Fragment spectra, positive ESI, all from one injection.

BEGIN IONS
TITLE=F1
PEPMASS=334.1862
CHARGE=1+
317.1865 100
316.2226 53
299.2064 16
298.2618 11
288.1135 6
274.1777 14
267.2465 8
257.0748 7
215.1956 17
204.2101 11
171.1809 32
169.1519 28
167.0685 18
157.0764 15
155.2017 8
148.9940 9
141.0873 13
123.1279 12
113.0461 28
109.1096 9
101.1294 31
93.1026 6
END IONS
Ion formula probably C15H28NO7+. A better scan would help confirm this. Elutes at 6.6 min.

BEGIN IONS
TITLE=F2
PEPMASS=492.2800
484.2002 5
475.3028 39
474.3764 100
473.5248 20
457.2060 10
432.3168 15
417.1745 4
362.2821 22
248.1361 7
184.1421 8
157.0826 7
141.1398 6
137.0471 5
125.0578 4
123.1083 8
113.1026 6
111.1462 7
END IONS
Ion formula C23H42NO10+; adduct and structure open. A better scan would help confirm this. Elutes at 6.4 min.

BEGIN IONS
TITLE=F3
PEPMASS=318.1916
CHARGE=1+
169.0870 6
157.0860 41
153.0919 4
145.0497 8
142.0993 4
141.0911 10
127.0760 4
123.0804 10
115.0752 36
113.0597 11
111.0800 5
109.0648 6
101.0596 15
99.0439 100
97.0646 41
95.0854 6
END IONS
Likely formula C15H24O6 ([M+NH4]+, ion C15H28NO6+). Elutes at 6.6 min.
Peak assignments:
- 95.0854 C7H11+
- 97.0646 C6H9O+
- 99.0439 C5H7O2+
- 101.0596 C5H9O2+
- 109.0648 C7H9O+
- 111.0800 C7H11O+
- 113.0597 C6H9O2+
- 115.0752 C6H11O2+
- 123.0804 C8H11O+
- 127.0760 C7H11O2+
- 141.0911 C8H13O2+
- 145.0497 C6H9O4+
- 153.0919 C9H13O2+
- 157.0860 C8H13O3+
Ranked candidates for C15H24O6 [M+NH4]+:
- CC=COC1C(C2COC(C)(C)O2)OC2OC(C)(C)OC21: 11%
- not listed: 89%

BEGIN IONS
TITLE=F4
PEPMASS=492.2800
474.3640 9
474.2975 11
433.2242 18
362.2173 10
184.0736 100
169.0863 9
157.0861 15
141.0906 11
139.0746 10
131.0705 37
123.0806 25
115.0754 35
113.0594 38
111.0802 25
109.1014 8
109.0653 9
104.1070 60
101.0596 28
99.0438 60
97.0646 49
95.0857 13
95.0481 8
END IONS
Fragments with one fitting formula: 157.0861 C8H13O3+, 131.0705 C6H11O3+, 123.0806 C8H11O+, 115.0754 C6H11O2+, 109.1014 C8H13+, 109.0653 C7H9O+, 104.1070 C5H14NO+, 101.0596 C5H9O2+, 95.0857 C7H11+. Elutes at 6.4 min.

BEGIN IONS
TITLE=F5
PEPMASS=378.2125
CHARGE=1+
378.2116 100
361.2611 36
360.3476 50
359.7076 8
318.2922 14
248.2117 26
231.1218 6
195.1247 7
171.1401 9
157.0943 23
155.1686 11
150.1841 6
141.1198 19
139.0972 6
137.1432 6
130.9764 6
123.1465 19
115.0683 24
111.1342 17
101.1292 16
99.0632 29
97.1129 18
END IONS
Fragments with one fitting formula: 139.0972 C6H11N4+. Elutes at 6.5 min.

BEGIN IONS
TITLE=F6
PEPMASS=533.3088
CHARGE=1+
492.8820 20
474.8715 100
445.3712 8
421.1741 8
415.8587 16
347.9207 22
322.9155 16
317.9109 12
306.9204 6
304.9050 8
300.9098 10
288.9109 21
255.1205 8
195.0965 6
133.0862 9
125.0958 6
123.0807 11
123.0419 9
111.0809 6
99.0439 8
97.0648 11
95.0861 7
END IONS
Ion formula probably C30H45O8+. A better scan would help confirm this. Much of the strong signal is not assigned to this ion. Elutes at 6.4 min.

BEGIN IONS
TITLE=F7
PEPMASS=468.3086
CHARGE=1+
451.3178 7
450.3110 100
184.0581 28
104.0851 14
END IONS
Ion formula probably C22H47NO7P+. Much of the strong signal is not assigned to this ion. Elutes at 6.4 min.

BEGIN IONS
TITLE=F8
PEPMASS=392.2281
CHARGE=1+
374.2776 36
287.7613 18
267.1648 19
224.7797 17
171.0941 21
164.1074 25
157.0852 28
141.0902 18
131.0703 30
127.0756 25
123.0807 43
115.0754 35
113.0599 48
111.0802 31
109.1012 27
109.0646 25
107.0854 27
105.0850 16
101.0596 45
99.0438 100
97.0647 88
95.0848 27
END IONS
Ion formula probably C18H34NO8+. Elutes at 6.5 min.
Peak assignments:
- 95.0848 C7H11+
- 97.0647 C6H9O+
- 99.0438 C5H7O2+
- 101.0596 C5H9O2+
- 107.0854 C8H11+
- 109.0646 C7H9O+
- 109.1012 C8H13+
- 111.0802 C7H11O+
- 113.0599 C6H9O2+
- 115.0754 C6H11O2+
- 123.0807 C8H11O+
- 127.0756 C7H11O2+
- 131.0703 C6H11O3+
- 141.0902 C8H13O2+
- 157.0852 C8H13O3+
- 164.1074 C10H14NO+

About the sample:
Mass spectrometer: LTQ Velos ETD
Run type: pooled QC
Method: LC-MS/MS lipidomics positive mode
Dataset: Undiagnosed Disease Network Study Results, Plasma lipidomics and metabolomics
